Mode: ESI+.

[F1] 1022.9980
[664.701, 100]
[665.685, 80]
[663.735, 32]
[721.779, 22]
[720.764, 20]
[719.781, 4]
Ion formula C65H130NO6+; adduct and structure open. What was isolated is the M+2 isotope of that ion. Eluted at 74.9 min.

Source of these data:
Organism or sample type: Homo sapiens
Acquired on: LTQ Orbitrap Velos
Study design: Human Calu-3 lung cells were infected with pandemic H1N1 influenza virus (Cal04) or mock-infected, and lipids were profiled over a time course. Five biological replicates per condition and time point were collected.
Strain: Calu-3
Extract: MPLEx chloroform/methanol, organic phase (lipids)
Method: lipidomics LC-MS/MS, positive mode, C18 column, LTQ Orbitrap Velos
Time: 7 h
Treatment: mock infection
Material: cultured lung cells, lipid extract
Title: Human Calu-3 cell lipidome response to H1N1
Tags: omics, lipidomics, H7N9
